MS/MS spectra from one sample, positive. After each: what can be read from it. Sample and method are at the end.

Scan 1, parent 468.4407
# vs (above 70% of base peak)
368.3534 [C23H46NO2+ loss of C6H12O]
# s (30-70%)
468.4417 [precursor] 311.2948 [C20H39O2+ loss of C9H19NO]
# m (10-30%)
369.3557 328.3191 312.2981
# w (below 10%)
465.3349 412.3743 370.3592 353.2645 329.3302 313.2969 123.1166 102.0906 [C5H12NO+]
Result: Tentatively CCCCCCCCCCCCCCCCCC(=O)OCCN1C(C)(C)CC(O)CC1(C)C or a related isomer (C29H57NO3, [M+H]+). Likely class: Fatty Acyls. Retention 512 s.
Ranked candidates for C29H57NO3 [M+H]+: CCCCCCCCCCCCCCCCCC(=O)OCCN1C(C)(C)CC(O)CC1(C)C 0.63 | none of these 0.37

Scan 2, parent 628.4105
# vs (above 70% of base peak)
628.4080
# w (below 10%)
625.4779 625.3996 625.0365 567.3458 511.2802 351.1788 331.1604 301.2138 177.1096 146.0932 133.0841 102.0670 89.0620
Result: Ion formula probably C30H62NO10S+. This scan alone may not settle the call. Retention 533 s.

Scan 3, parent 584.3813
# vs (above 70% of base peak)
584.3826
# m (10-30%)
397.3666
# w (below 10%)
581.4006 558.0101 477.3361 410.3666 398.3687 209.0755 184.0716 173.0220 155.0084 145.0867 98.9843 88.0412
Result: Formula: undetermined. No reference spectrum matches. Retention 540 s.

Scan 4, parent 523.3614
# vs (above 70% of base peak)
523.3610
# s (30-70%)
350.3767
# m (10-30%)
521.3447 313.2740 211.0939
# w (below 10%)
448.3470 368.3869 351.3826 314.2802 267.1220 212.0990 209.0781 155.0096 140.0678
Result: Ion formula probably C28H52NaO7+. This scan alone may not settle the call. Retention 544 s.

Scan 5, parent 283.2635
# vs (above 70% of base peak)
135.1149 107.0859 [C8H11+ loss of C10H24O2]
# s (30-70%)
163.1497 149.1335 [C11H17+ loss of C7H18O2] 121.1001 111.0798 [C7H11O+ loss of C11H24O] 109.1023 97.1021 [C7H13+ loss of C11H22O2] 95.0865 [C7H11+ loss of C11H24O2] 93.0703 [C7H9+ loss of C11H26O2] 88.0752 85.1006 [C6H13+ loss of C12H22O2] 83.0866 [C6H11+] 69.0706 [C5H9+]
Result: Likely formula C18H34O2 ([M+H]+, ion C18H35O2+). This scan alone may not settle the call. Retention 546 s.

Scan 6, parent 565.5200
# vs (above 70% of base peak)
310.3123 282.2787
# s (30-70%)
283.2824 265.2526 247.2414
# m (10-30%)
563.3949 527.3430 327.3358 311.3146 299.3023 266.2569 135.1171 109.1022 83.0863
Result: Ion formula probably C36H69O4+. Much of the strong signal is not assigned to this ion. Retention 547 s.

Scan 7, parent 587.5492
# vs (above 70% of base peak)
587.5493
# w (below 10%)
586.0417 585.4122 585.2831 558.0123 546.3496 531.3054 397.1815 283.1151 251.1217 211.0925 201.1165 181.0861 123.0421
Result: Composition C36H72N2NaO2+; not identified further. Another ion of the same compound would help confirm this. Retention 548 s.

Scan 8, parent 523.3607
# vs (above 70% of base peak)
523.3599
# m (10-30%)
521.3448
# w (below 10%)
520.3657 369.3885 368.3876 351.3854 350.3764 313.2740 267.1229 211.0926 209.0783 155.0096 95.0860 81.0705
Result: Ion formula probably C28H52NaO7+. This scan alone may not settle the call. Retention 549 s.

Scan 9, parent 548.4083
# vs (above 70% of base peak)
376.3955 [C26H50N+ loss of C3H9O6P]
# s (30-70%)
394.4047 [C26H52NO+ loss of C3H7O5P]
# m (10-30%)
548.4044 [precursor] 546.3565 545.3424 530.3961 [C29H57NO5P+ loss of H2O] 395.4106 377.3992
# w (below 10%)
503.3433 474.3649 298.3506 233.0738 211.0942 155.0092
Result: Likely the lipid LPE O-24:2 (C29H58NO6P, [M+H]+). Retention 550 s.

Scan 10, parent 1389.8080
# vs (above 70% of base peak)
512.1968 [C20H34NO14+] 204.0867 [C8H14NO5+]
# s (30-70%)
536.5032 366.1384 [C14H24NO10+]
# m (10-30%)
513.1993 350.1452 [C14H24NO9+] 205.0900 168.0642
# w (below 10%)
860.6086 698.5571 537.5075 518.4936 [C34H64NO2+] 264.2695 [C18H34N+] 186.0753 [C8H12NO4+]
Result: Tentatively Fuc-GA1 t18:0/16:1, CCCCCCC=CCCCCCCCC(=O)NC(COC1OC(CO)C(OC2OC(CO)C(OC3OC(CO)C(O)C(OC4OC(CO)C(O)C(O)C4OC4OC(C)C(O)C(O)C4O)C3NC(C)=O)C(O)C2O)C(O)C1O)C(O)C(O)CCCCCCCCCCCCCC or a related isomer (C66H120N2O28, [M+H]+). Likely class: Sphingolipids. Retention 557 s.
Ranked candidates for C66H120N2O28 [M+H]+: Fuc-GA1 t18:0/16:1, CCCCCCC=CCCCCCCCC(=O)NC(COC1OC(CO)C(OC2OC(CO)C(OC3OC(CO)C(O)C(OC4OC(CO)C(O)C(O)C4OC4OC(C)C(O)C(O)C4O)C3NC(C)=O)C(O)C2O)C(O)C1O)C(O)C(O)CCCCCCCCCCCCCC 0.15 | none of these 0.85

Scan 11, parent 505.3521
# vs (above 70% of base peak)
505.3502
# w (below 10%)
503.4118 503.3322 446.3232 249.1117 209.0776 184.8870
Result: Ion formula probably C30H49O6+. This scan alone may not settle the call. Retention 565 s.

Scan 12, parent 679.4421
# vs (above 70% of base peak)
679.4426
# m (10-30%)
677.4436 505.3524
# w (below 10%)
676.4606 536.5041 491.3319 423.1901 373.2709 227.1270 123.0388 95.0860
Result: Composition C36H64NaO10+; not identified further. This scan alone may not settle the call. Retention 567 s.

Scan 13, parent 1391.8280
# vs (above 70% of base peak)
204.0861 [C8H14NO5+]
# s (30-70%)
556.5289 512.1956 366.1408
# m (10-30%)
557.5325 513.1989 350.1450 [C14H24NO9+] 205.0903 186.0771 [C8H12NO4+] 168.0648 [C8H10NO3+] 138.0536
# w (below 10%)
539.5280 538.5179 367.1442
Result: Tentatively Fuc-GA1 t18:0/16:0, CCCCCCCCCCCCCCCC(=O)NC(COC1OC(CO)C(OC2OC(CO)C(OC3OC(CO)C(O)C(OC4OC(CO)C(O)C(O)C4OC4OC(C)C(O)C(O)C4O)C3NC(C)=O)C(O)C2O)C(O)C1O)C(O)C(O)CCCCCCCCCCCCCC or a related isomer (C66H122N2O28, [M+H]+). Retention 571 s.
Ranked candidates for C66H122N2O28 [M+H]+: Fuc-GA1 t18:0/16:0, CCCCCCCCCCCCCCCC(=O)NC(COC1OC(CO)C(OC2OC(CO)C(OC3OC(CO)C(O)C(OC4OC(CO)C(O)C(O)C4OC4OC(C)C(O)C(O)C4O)C3NC(C)=O)C(O)C2O)C(O)C1O)C(O)C(O)CCCCCCCCCCCCCC 0.18 | none of these 0.82

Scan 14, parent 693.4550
# vs (above 70% of base peak)
693.4543 [precursor]
# m (10-30%)
691.4423 505.3498 [C28H50NaO6+ loss of C9H16O4]
# w (below 10%)
691.4999 690.4642 506.3560 503.3344 [C28H48NaO6+ loss of C9H18O4] 483.3700 [C28H51O6+] 438.2211 437.2147 [C21H34NaO8+] 227.1285 [C12H19O4+] 211.0943 [C9H16NaO4+] 209.0790 [C9H14NaO4+] 171.1019 [C9H15O3+]
Result: Ion formula probably C37H66NaO10+. Retention 573 s.

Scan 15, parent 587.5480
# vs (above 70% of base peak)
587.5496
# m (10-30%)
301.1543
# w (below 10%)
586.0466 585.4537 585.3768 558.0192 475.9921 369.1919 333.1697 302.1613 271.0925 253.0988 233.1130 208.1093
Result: Composition C36H72N2NaO2+; not identified further. Another ion of the same compound would help confirm this. Retention 580 s.

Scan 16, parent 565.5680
# vs (above 70% of base peak)
310.3112 [C20H40NO+] 282.2799 [C18H36NO+]
# m (10-30%)
327.3367 [C20H43N2O+] 311.3111 309.3260 [C20H41N2+] 299.3050 [C18H39N2O+] 283.2813 281.2947 [C18H37N2+]
# w (below 10%)
565.5670 [precursor] 563.3826 312.3149 263.1642 184.8858 104.1077 [C5H14NO+]
Result: [M+H]+ of C36H72N2O2; probably N-[2-(hexadecanoylamino)ethyl]octadecanamide, CCCCCCCCCCCCCCCCCC(=O)NCCNC(=O)CCCCCCCCCCCCCCC or a near isomer. Likely class: Fatty Acyls. Retention 581 s.
Ranked candidates for C36H72N2O2 [M+H]+: N-[2-(hexadecanoylamino)ethyl]octadecanamide, CCCCCCCCCCCCCCCCCC(=O)NCCNC(=O)CCCCCCCCCCCCCCC 0.73 | none of these 0.27

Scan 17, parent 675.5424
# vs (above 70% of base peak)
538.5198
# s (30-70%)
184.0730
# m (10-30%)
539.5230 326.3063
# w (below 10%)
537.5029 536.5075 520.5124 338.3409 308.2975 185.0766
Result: Candidate ion formulas, none certain: C37H76N2O6P+ 0.13. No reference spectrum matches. Retention 586 s.

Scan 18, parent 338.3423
# vs (above 70% of base peak)
149.1323 [C11H17+ loss of C11H27NO] 135.1171 [C10H15+] 97.1012 [C7H13+] 95.0859 [C7H11+] 83.0858 [C6H11+]
# s (30-70%)
338.3420 [precursor] 139.1111 [C9H15O+ loss of C13H29N] 121.1016 [C9H13+] 114.0918 [C6H12NO+] 109.1013 [C8H13+] 107.0858 [C8H11+] 100.0762 [C5H10NO+] 97.0650 [C6H9O+] 81.0701 [C6H9+]
Result: Likely formula C22H43NO ([M+H]+, ion C22H44NO+). Likely class: Fatty Acyls. Retention 586 s.

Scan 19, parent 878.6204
# vs (above 70% of base peak)
536.5043 [C34H66NO3+] 264.2692 [C18H34N+]
# s (30-70%)
518.4940 [C34H64NO2+]
# m (10-30%)
860.6093 [C46H86NO13+ loss of H2O] 537.5078 520.5051 519.4976 506.4917 [C33H64NO2+] 282.2797 [C18H36NO+] 265.2732 252.2696 [C17H34N+]
# w (below 10%)
861.6158 507.4996 272.2587 [C16H34NO2+]
Result: Tentatively the lipid Hex2Cer 34:1;O3 (C46H87NO14, [M+H]+). Retention 593 s.

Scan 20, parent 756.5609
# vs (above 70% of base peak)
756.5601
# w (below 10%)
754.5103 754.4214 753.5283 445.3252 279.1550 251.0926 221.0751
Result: Composition C40H79NNaO10+; not identified further. Another ion of the same compound would help confirm this. Retention 594 s.

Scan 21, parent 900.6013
# vs (above 70% of base peak)
900.6021 [precursor]
# w (below 10%)
897.6417 758.5671 757.5672 [C39H81O13+ loss of C7H6NNaO] 756.5638 [C42H78NO10+ loss of C4H9NaO4] 737.5129
Result: Tentatively the lipid Hex2Cer 34:1;O3 (C46H87NO14, [M+Na]+). Another ion of the same compound would help confirm this. Retention 594 s.

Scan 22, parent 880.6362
# vs (above 70% of base peak)
538.5192 [C34H68NO3+]
# s (30-70%)
556.5285 [C34H70NO4+] 539.5248
# m (10-30%)
715.5360 [C40H75O10+ loss of C6H15NO4] 557.5356 284.2965
# w (below 10%)
877.5729 737.5132 672.4876 540.5251 520.5065 285.2997 272.2556 266.2867
Result: Ion formula probably C46H90NO14+. Another ion of the same compound would help confirm this. Retention 608 s.

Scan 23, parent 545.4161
# vs (above 70% of base peak)
261.1464 [C14H22NaO3+]
# s (30-70%)
545.4168 [precursor]
# m (10-30%)
262.1476
# w (below 10%)
543.4233 163.1132
Result: Ion formula probably C32H58NaO5+. Retention 622 s.

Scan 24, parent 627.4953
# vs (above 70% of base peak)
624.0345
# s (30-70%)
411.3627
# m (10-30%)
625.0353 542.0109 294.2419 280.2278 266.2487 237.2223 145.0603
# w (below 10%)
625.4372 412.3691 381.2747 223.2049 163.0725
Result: Small ions: 145.0603 C5H9N2O3+. Formula: undetermined. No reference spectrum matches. Retention 623 s.

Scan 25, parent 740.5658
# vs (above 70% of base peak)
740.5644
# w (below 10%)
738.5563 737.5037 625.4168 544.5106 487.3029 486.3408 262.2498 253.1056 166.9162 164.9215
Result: Composition C40H79NNaO9+; not identified further. Another ion of the same compound would help confirm this. Retention 626 s.

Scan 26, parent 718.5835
# vs (above 70% of base peak)
538.5203 [C34H68NO3+ loss of C6H12O6]
# s (30-70%)
539.5232
# m (10-30%)
557.5334 556.5311 [C34H70NO4+ loss of C6H10O5] 284.2946 [C18H38NO+] 272.2588 [C16H34NO2+] 266.2846 [C18H36N+]
# w (below 10%)
540.5258 521.5159 520.5101 [C34H66NO2+ loss of C6H14O7] 302.3061 285.2969 273.2610 142.9391
Result: Likely the lipid HexCer 34:0;O3 (C40H79NO9, [M+H]+). Retention 627 s.

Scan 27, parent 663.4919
# vs (above 70% of base peak)
663.4925 [precursor]
# m (10-30%)
576.4607
# w (below 10%)
661.4625 646.4992 645.4799 [C36H66N2NaO6+ loss of H2O] 577.4643 522.5186 495.2615 435.2849 [C22H40N2NaO5+] 422.2709 421.2683 [C21H38N2NaO5+] 334.2337 255.1183 [C8H19N2O7+] 128.0314 [C3H7NNaO3+]
Result: Tentatively Topostin D (D640), CCCCCCCCCCCCCC(CC(=O)NCC(=O)NC(CO)C(=O)O)OC(=O)CCCCCCCCCCCC(C)C or a related isomer (C36H68N2O7, [M+Na]+). Likely class: Carboxylic acids and derivatives. Retention 634 s.
Ranked candidates for C36H68N2O7 [M+Na]+: CC(C)CCCCCCCCCCCC(=O)OC(CCCCCCCCCCC(C)C)CC(=O)NCC(=O)NC(CO)C(=O)O 0.30 | Topostin D (D640), CCCCCCCCCCCCCC(CC(=O)NCC(=O)NC(CO)C(=O)O)OC(=O)CCCCCCCCCCCC(C)C 0.11 | NAGlySer 15:0/16:0, CCCCCCCCCCCCCCC(=O)OC(CCCCCCCC)CCCCCCC(=O)NCC(=O)NC(CO)C(=O)O 0.04 | CC(C)CCCCCCCCCCCC(CC(=O)NCC(=O)NC(CO)C(=O)O)OC(=O)CCCCCCCCCCC(C)C (in silico) 0.03 | none of these 0.52

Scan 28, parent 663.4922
# vs (above 70% of base peak)
663.4919 [precursor]
# m (10-30%)
576.4615 421.2686 [C21H38N2NaO5+]
# w (below 10%)
661.4598 646.4851 645.4825 [C36H66N2NaO6+ loss of H2O] 577.4606 558.4537 [C35H60NO4+ loss of CH8NNaO3] 435.2841 [C22H40N2NaO5+] 422.2751 403.2516 334.2343 [C18H33NNaO3+] 311.2956 [C20H39O2+] 128.0318 [C3H7NNaO3+]
Result: Tentatively Topostin D (D640), CCCCCCCCCCCCCC(CC(=O)NCC(=O)NC(CO)C(=O)O)OC(=O)CCCCCCCCCCCC(C)C or a related isomer (C36H68N2O7, [M+Na]+). Likely class: Carboxylic acids and derivatives. Retention 636 s.
Ranked candidates for C36H68N2O7 [M+Na]+: CC(C)CCCCCCCCCCCC(=O)OC(CCCCCCCCCCC(C)C)CC(=O)NCC(=O)NC(CO)C(=O)O 0.30 | Topostin D (D640), CCCCCCCCCCCCCC(CC(=O)NCC(=O)NC(CO)C(=O)O)OC(=O)CCCCCCCCCCCC(C)C 0.11 | NAGlySer 15:0/16:0, CCCCCCCCCCCCCCC(=O)OC(CCCCCCCC)CCCCCCC(=O)NCC(=O)NC(CO)C(=O)O 0.04 | CC(C)CCCCCCCCCCCC(CC(=O)NCC(=O)NC(CO)C(=O)O)OC(=O)CCCCCCCCCCC(C)C (in silico) 0.03 | none of these 0.52

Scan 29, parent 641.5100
# vs (above 70% of base peak)
294.2435 [C18H32NO2+] 266.2489 [C17H32NO+] 237.2216 [C16H29O+] 145.0605 [C5H9N2O3+]
# s (30-70%)
399.2855 [C21H39N2O5+] 381.2745 [C21H37N2O4+] 312.2559 [C21H32N2+•] 219.2118 [C16H27+] 163.0720 [C5H11N2O4+] 106.0494 [C3H8NO3+]
# m (10-30%)
308.2618 284.2566 280.2606 238.2235
Result: Likely formula C36H68N2O7 ([M+H]+, ion C36H69N2O7+). Likely class: Carboxylic acids and derivatives. Retention 636 s.
Ranked candidates for C36H68N2O7 [M+H]+: Topostin D (D640), CCCCCCCCCCCCCC(CC(=O)NCC(=O)NC(CO)C(=O)O)OC(=O)CCCCCCCCCCCC(C)C 0.21 | CC(C)CCCCCCCCCCCC(=O)OC(CCCCCCCCCCC(C)C)CC(=O)NCC(=O)NC(CO)C(=O)O 0.20 | NAGlySer 15:0/16:0, CCCCCCCCCCCCCCC(=O)OC(CCCCCCCC)CCCCCCC(=O)NCC(=O)NC(CO)C(=O)O 0.13 | none of these 0.46

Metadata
Organism or sample type: Homo sapiens
MS platform: maXis
Study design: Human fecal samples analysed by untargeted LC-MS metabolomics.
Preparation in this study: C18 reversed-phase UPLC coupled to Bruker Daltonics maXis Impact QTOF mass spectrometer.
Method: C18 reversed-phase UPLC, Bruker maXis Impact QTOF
Material: feces
Data set: ONR - Human- QTOF
Keywords: human, fecal
Repository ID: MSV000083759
